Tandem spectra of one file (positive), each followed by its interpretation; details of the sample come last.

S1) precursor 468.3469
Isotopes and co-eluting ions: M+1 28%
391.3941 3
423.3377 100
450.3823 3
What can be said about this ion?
Ion formula probably C30H46NO3+. This scan alone may not settle the call. Some main peaks are unassigned, so the spectrum may be mixed. RT = 6258 s Collision energy 35.

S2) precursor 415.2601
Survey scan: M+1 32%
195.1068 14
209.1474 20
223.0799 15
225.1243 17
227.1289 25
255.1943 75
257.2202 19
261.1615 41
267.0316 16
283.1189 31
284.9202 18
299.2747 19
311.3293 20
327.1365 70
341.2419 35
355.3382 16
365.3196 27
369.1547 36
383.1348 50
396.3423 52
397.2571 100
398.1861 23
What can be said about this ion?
Ion formula probably C27H36NaO2+. Another ion of the same compound would help confirm this. Some main peaks are unassigned, so the spectrum may be mixed. RT = 6296 s Collision energy 35.

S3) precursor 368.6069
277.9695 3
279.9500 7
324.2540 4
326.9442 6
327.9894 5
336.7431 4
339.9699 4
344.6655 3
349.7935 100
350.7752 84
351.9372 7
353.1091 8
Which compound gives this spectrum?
Reads as inorganic or metal-containing ion. Estimated probability 0.65. The spectrum may be mixed. RT = 6328 s Collision energy 35.

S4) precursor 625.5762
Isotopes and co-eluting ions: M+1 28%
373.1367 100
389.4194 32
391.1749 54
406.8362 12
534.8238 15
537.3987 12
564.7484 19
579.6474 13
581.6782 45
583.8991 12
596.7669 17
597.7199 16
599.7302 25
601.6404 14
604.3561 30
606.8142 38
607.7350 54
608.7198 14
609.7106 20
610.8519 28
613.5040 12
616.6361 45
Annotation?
Reads as inorganic or metal-containing ion. Estimated probability 0.65. RT = 6331 s Collision energy 35.

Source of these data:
Listed for the study as a whole: Petroselinum crispum, blank sample
Instrument: LTQ-FT (Thermo Fisher Scientific)
Run details: organism: Petroselinum crispum; treatment: cultivation shelf grown; cultivar: Paramount; tissue: root
Title: LC-MS analysis of parsley
Accession: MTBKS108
